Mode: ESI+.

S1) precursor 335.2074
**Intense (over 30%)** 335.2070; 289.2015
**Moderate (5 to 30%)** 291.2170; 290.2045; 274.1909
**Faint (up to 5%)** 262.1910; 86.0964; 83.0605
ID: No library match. Candidate ion formulas, none certain: C17H27N4O3+ (score 0.84, explains 85%); C16H31O7+ (score 0.14, explains 33%). If right, neutral C17H26N4O3, [M+H]+. Under C17H27N4O3+: fragment formulas: 291.2170 C16H27N4O+, 289.2015 C16H25N4O+, 274.1909 C16H24N3O+. Neutral losses: CH2O2 to 289.2015. RT = 140 s

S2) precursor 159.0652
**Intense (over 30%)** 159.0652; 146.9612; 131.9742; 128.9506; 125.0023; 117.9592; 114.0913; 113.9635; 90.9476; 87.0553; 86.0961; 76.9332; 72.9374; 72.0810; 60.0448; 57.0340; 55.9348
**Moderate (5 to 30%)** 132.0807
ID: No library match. Formula: undetermined. Small ions: 87.0553 C3H7N2O+, 57.0340 C3H5O+. RT = 126 s

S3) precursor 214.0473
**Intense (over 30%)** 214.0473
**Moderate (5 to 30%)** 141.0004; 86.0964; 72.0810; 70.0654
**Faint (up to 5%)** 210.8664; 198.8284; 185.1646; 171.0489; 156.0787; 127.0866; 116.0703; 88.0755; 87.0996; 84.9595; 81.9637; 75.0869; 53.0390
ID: Ion formula probably C10H9NNaO3+. This ion alone may not settle the call. RT = 144 s

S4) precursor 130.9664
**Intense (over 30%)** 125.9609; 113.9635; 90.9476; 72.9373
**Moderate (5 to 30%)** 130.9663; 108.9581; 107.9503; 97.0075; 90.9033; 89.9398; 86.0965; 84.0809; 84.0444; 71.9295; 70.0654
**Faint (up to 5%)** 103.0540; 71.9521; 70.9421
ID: Reads as inorganic or metal-containing ion. RT = 137 s

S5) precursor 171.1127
**Intense (over 30%)** 148.9770; 143.1176 [C7H15N2O+ (loss of CO)]; 130.9662; 89.0709 [C3H9N2O+ (loss of C5H6O)]; 86.0965 [C5H12N+ (loss of C3H3NO2)]; 72.0810 [C4H10N+ (loss of C4H5NO2)]
**Moderate (5 to 30%)** 125.9609; 107.9503; 89.9398; 83.0858 [C6H11+ (loss of C2H4N2O2)]; 72.0446 [C3H6NO+ (loss of C5H9NO)]; 55.0547 [C4H7+]
**Faint (up to 5%)** 97.0077
ID: C8H15N2O2+; most likely C8H14N2O2 as [M+H]+. No structure assigned. RT = 127 s.
Chance of each structure for C8H14N2O2 [M+H]+: 6% 2-methyl-5-propan-2-yl-2,5-dihydropyrazine-3,6-diol, CC1N=C(O)C(C(C)C)N=C1O; 4% 3-(2-methylpropyl)piperazine-2,5-dione, CC(C)CC1NC(=O)CNC1=O; 90% none of these

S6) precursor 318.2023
**Intense (over 30%)** 173.1284 [C8H17N2O2+]; 159.1128 [C7H15N2O2+]; 86.0964 [C5H12N+]
**Moderate (5 to 30%)** 277.1299; 201.1232 [C9H17N2O3+]; 187.1074 [C8H15N2O3+]; 87.0553 [C3H7N2O+]; 72.0810 [C4H10N+]; 60.0448 [C2H6NO+]
**Faint (up to 5%)** 174.1317; 129.1021; 128.1068 [C7H14NO+]; 118.0862; 114.0913 [C6H12NO+]; 110.0714; 84.0809 [C5H10N+]; 70.0654 [C4H8N+]
ID: Tentatively Ser-Val-Leu, CC(C)CC(NC(=O)C(NC(=O)C(N)CO)C(C)C)C(=O)O or a related isomer (C14H27N3O5, [M+H]+). Likely class: Carboxylic acids and derivatives. RT = 128 s.
Chance of each structure for C14H27N3O5 [M+H]+: 20% Ser-Val-Ile, CCC(C)C(NC(=O)C(NC(=O)C(N)CO)C(C)C)C(=O)O; 15% Ser-Val-Leu, CC(C)CC(NC(=O)C(NC(=O)C(N)CO)C(C)C)C(=O)O; 7% Ser-Leu-Val, CC(C)CC(NC(=O)C(N)CO)C(=O)NC(C(=O)O)C(C)C; 58% none of these

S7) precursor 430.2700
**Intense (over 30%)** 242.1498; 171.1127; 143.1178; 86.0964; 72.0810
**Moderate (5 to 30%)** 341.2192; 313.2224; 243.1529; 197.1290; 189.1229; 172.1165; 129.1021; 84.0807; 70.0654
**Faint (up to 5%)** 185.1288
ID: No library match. Candidate ion formulas, none certain: C24H36N3O4+ (score 0.34, explains 86%). Small ions: 171.1127 C8H15N2O2+, 143.1178 C7H15N2O+, 129.1021 C6H13N2O+, 86.0964 C5H12N+, 84.0807 C5H10N+, 72.0810 C4H10N+, 70.0654 C4H8N+. Commonly read as 86.0964 (leucine or isoleucine immonium), though other structures fit. RT = 141 s

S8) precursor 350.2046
**Intense (over 30%)** 350.2056 [precursor]; 130.0861 [C6H12NO2+]; 86.0965 [C5H12N+]; 84.0807 [C5H10N+]; 70.0654 [C4H8N+]
**Moderate (5 to 30%)** 251.1368 [C11H20N2NaO3+ (loss of C5H9NO)]; 222.1488 [C13H20NO2+]; 204.1382 [C13H18NO+]; 154.0833 [C6H13NNaO2+]; 147.0915 [C9H11N2+]; 143.0815 [C6H11N2O2+]; 136.0756 [C8H10NO+]; 129.1019 [C6H13N2O+]; 120.0806 [C8H10N+]; 110.0710 [C5H8N3+]; 84.0447 [C4H6NO+]; 72.0810 [C4H10N+]; 56.0502 [C3H6N+]
ID: C16H29N3NaO4+; most likely C16H29N3O4 as [M+Na]+. No structure assigned. RT = 136 s

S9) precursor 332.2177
**Intense (over 30%)** 173.1285 [C8H17N2O2+]; 72.0809 [C4H10N+]
**Moderate (5 to 30%)** 288.1374; 201.1230 [C9H17N2O3+]; 128.1066 [C7H14NO+]; 120.0804 [C8H10N+]; 101.0711 [C4H9N2O+]; 86.0964 [C5H12N+]; 84.0808 [C5H10N+]; 84.0443 [C4H6NO+]
**Faint (up to 5%)** 273.3362; 129.1028 [C6H13N2O+]; 97.9560; 70.0655 [C4H8N+]
ID: C15H30N3O5+; most likely C15H29N3O5 as [M+H]+. No structure assigned. RT = 121 s.
Chance of each structure for C15H29N3O5 [M+H]+: 20% Thr-Val-Leu, CC(C)CC(NC(=O)C(NC(=O)C(N)C(C)O)C(C)C)C(=O)O; 14% Thr-Val-Ile, CCC(C)C(NC(=O)C(NC(=O)C(N)C(C)O)C(C)C)C(=O)O; 66% none of these

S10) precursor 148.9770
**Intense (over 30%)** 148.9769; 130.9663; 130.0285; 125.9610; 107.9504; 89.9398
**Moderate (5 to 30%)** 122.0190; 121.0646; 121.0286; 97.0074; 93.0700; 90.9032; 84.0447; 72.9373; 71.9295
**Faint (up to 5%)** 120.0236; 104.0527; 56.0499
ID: Reads as inorganic or metal-containing ion. RT = 132 s

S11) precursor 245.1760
**Intense (over 30%)** 86.0965 [C5H12N+]
**Moderate (5 to 30%)** 245.1748 [precursor]; 70.0656 [C4H8N+]
**Faint (up to 5%)** 85.0285; 84.0809
ID: Ion formula probably C14H21N4+. This scan alone may not settle the call. RT = 119 s

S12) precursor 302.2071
**Intense (over 30%)** 157.1334 [C8H17N2O+]; 86.0965 [C5H12N+]
**Moderate (5 to 30%)** 185.1283 [C9H17N2O2+]; 110.0714 [C5H8N3+]; 100.0501 [C3H6N3O+]; 84.0808 [C5H10N+]; 70.0655 [C4H8N+]
**Faint (up to 5%)** 219.9686; 158.1380; 139.1429; 130.0858; 118.0866; 84.9596
ID: Tentatively Ala-Ile-Val, CCC(C)C(NC(=O)C(C)N)C(=O)NC(C(=O)O)C(C)C or a related isomer (C14H27N3O4, [M+H]+). RT = 119 s.
Chance of each structure for C14H27N3O4 [M+H]+: 57% Ala-Ile-Val, CCC(C)C(NC(=O)C(C)N)C(=O)NC(C(=O)O)C(C)C; 6% Ala-Leu-Val, CC(C)CC(NC(=O)C(C)N)C(=O)NC(C(=O)O)C(C)C; 37% none of these

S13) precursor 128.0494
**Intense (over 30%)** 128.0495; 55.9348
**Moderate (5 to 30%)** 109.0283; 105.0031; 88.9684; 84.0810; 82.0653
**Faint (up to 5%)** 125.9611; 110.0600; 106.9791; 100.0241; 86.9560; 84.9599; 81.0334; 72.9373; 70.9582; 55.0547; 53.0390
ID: The ion is C9H6N+. This ion alone may not settle the call. Some main peaks are unassigned, so the spectrum may be mixed. RT = 141 s

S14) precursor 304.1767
**Intense (over 30%)** 118.0498 [C4H8NO3+]
**Moderate (5 to 30%)** 304.1751 [precursor]; 287.1385; 188.0703 [C11H10NO2+]; 159.0916; 144.0808 [C10H10N+]; 132.0807 [C9H10N+]; 84.0808 [C5H10N+]; 72.0810 [C4H10N+]; 72.0446 [C3H6NO+]
**Faint (up to 5%)** 258.1685; 229.1912; 205.0974; 170.0595; 130.0862; 130.0650; 86.0965; 70.0656
ID: Ion formula probably C14H26NO6+. RT = 139 s.
Chance of each structure for C14H25NO6 [M+H]+: 23% CC(C)(C)OC(=O)CN(CC(=O)O)CC(=O)OC(C)(C)C; 77% none of these

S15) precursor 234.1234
**Intense (over 30%)** 234.1239 [precursor]; 120.0806 [C8H10N+]; 86.0964 [C5H12N+]
**Moderate (5 to 30%)** 175.0873 [C10H11N2O+ (loss of C2H5NO)]; 172.0759 [C11H10NO+ (loss of CH6N2O)]; 146.0600 [C9H8NO+ (loss of C3H8N2O)]; 130.0651 [C9H8N+]; 84.0809 [C5H10N+]; 74.0602 [C3H8NO+]
**Faint (up to 5%)** 217.0998; 147.0630; 136.0758 [C8H10NO+ (loss of C4H6N2O)]; 98.0234; 91.0542; 89.0765; 87.0997; 87.0552; 70.0653
ID: Ion formula probably C12H16N3O2+. RT = 139 s

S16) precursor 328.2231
**Intense (over 30%)** 215.1389 [C10H19N2O3+]; 70.0653 [C4H8N+]
**Moderate (5 to 30%)** 328.2217 [precursor]; 229.1544 [C11H21N2O3+ (loss of C5H9NO)]; 216.1422; 211.1436 [C11H19N2O2+]; 183.1492 [C10H19N2O+]; 86.0964 [C5H12N+]; 72.0810 [C4H10N+]
**Faint (up to 5%)** 120.0805; 84.0807
ID: Tentatively CCC(C)C(NC(=O)C1CCCN1C(=O)C(N)C(C)C)C(=O)O or a related isomer (C16H29N3O4, [M+H]+). Likely class: Carboxylic acids and derivatives. RT = 134 s.
Chance of each structure for C16H29N3O4 [M+H]+: 28% Ile-Pro-Val, CCC(C)C(N)C(=O)N1CCCC1C(=O)NC(C(=O)O)C(C)C; 10% Leu-Pro-Val, CC(C)CC(N)C(=O)N1CCCC1C(=O)NC(C(=O)O)C(C)C; 3% CCC(C)C(NC(=O)C1CCCN1C(=O)C(N)C(C)C)C(=O)O; 59% none of these

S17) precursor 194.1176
**Intense (over 30%)** 194.1174 [precursor]; 135.0439 [C8H7O2+ (loss of C3H9N)]
**Moderate (5 to 30%)** 150.1275 [C10H16N+ (loss of CO2)]; 138.0657; 58.0656 [C3H8N+]
**Faint (up to 5%)** 107.0491 [C7H7O+ (loss of C4H9NO)]
ID: Tentatively (4-carboxyphenyl)methyl-trimethylazanium, C[N+](C)(C)Cc1ccc(C(=O)O)cc1 or a related isomer (C11H16NO2, [M]+). RT = 129 s.
Chance of each structure for C11H16NO2 [M]+: 49% (4-carboxyphenyl)methyl-trimethylazanium, C[N+](C)(C)Cc1ccc(C(=O)O)cc1; 6% (3-carboxyphenyl)methyl-trimethylazanium, C[N+](C)(C)Cc1cccc(C(=O)O)c1; 45% none of these

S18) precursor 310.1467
**Intense (over 30%)** 310.1461 [precursor]; 146.0269 [C5H8NO2S+]
**Moderate (5 to 30%)** 100.0214 [C4H6NS+]
**Faint (up to 5%)** 105.0004 [C3H5O2S+]; 86.0966 [C5H12N+]; 84.0806 [C5H10N+]
ID: Ion formula probably C16H24NO3S+. This scan alone may not settle the call. RT = 121 s

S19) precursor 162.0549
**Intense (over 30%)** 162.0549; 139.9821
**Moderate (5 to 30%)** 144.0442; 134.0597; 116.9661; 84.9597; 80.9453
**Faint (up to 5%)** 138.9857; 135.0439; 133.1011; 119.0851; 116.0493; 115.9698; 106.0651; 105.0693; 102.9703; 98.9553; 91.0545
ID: Ion formula probably C9H8NO2+. Possibly formed in the source. RT = 125 s

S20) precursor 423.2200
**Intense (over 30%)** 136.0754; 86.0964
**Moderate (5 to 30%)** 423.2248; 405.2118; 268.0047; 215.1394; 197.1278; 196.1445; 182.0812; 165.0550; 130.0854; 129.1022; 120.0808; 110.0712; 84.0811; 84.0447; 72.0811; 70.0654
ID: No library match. Formula: undetermined. Small ions: 136.0754 C8H10NO+, 129.1022 C6H13N2O+, 120.0808 C8H10N+, 110.0712 C5H8N3+, 86.0964 C5H12N+, 84.0811 C5H10N+, 84.0447 C4H6NO+, 72.0811 C4H10N+, 70.0654 C4H8N+. Commonly read as 136.0754 (tyrosine immonium), 120.0808 (phenylalanine immonium), 86.0964 (leucine or isoleucine immonium), though other structures fit. RT = 134 s

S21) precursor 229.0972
**Intense (over 30%)** 229.0970 [precursor]; 183.0914 [C12H11N2+ (loss of CH2O2)]; 86.0964; 70.0654 [C4H8N+]
**Moderate (5 to 30%)** 201.1233; 184.0950; 182.0959; 156.1016; 72.0810
**Faint (up to 5%)** 116.0706; 84.0808
ID: Ion formula probably C13H13N2O2+. RT = 139 s.
Chance of each structure for C13H12N2O2 [M+H]+: 32% CC1=NC(C(=O)O)Cc2c1[nH]c1ccccc21; 68% none of these

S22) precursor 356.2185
**Intense (over 30%)** 356.2174 [precursor]; 110.0712 [C5H8N3+]
**Moderate (5 to 30%)** 312.2062; 310.2117 [C16H28N3O3+ (loss of CH2O2)]; 253.1370; 199.9493; 156.0770 [C6H10N3O2+]; 129.1019 [C6H13N2O+]; 86.0965 [C5H12N+]; 84.0808 [C5H10N+]; 72.0811 [C4H10N+]; 70.0654 [C4H8N+]
**Faint (up to 5%)** 307.8420; 147.1126 [C6H15N2O2+]; 127.9384; 127.0322
ID: C17H30N3O5+; most likely C17H29N3O5 as [M+H]+. No structure assigned. Likely class: Carboxylic acids and derivatives. This scan alone may not settle the call. RT = 121 s

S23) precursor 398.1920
**Intense (over 30%)** 398.1911 [precursor]; 156.0768 [C6H10N3O2+]; 110.0711 [C5H8N3+]
**Moderate (5 to 30%)** 380.1820 [C18H26N3O6+ (loss of H2O)]; 95.0604 [C5H7N2+]; 86.0965 [C5H12N+]; 70.0654 [C4H8N+]
**Faint (up to 5%)** 325.1760 [C16H25N2O5+ (loss of C2H3NO2)]; 222.0007; 204.9858; 112.0871 [C5H10N3+]; 109.0760 [C6H9N2+]; 104.1065 [C5H14NO+]; 84.0810 [C5H10N+]; 72.0810 [C4H10N+]; 69.0702 [C5H9+]; 66.9114
ID: C18H28N3O7+; most likely C18H27N3O7 as [M+H]+. No structure assigned. This scan alone may not settle the call. RT = 129 s

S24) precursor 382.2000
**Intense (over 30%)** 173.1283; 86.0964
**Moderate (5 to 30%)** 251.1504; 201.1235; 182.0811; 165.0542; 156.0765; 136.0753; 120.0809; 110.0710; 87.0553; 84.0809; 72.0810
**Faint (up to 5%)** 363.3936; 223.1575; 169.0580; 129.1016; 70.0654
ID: Ion formula probably C23H28NO4+. This scan alone may not settle the call. Some main peaks are unassigned, so the spectrum may be mixed. RT = 137 s

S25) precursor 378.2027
**Intense (over 30%)** 215.1391 [C10H19N2O3+]; 136.0756 [C8H10NO+]; 70.0654 [C4H8N+]
**Moderate (5 to 30%)** 378.2026 [precursor]; 261.1227 [C14H17N2O3+]; 233.1285 [C13H17N2O2+]; 86.0964 [C5H12N+]
**Faint (up to 5%)** 291.1130; 216.1423; 84.0808 [C5H10N+]; 72.0810
ID: Tentatively Tyr-Pro-Val, CC(C)C(NC(=O)C1CCCN1C(=O)C(N)Cc1ccc(O)cc1)C(=O)O or a related isomer (C19H27N3O5, [M+H]+). Likely class: Carboxylic acids and derivatives. RT = 131 s.
Chance of each structure for C19H27N3O5 [M+H]+: 70% Tyr-Pro-Val, CC(C)C(NC(=O)C1CCCN1C(=O)C(N)Cc1ccc(O)cc1)C(=O)O; 30% none of these

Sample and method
Organism or sample type: Mus musculus
Acquired on: Q Exactive
Sleep: ad libitum
Material: stool
Method: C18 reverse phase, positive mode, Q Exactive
Time: necropsy
Extract: methanol-water (1:1)
Treatment: BBS (control)
Latitude and longitude as deposited: 42.06 N, 87.67 W
Strain: C57BL/6N
Project: ONR Primary - Stool
Accession: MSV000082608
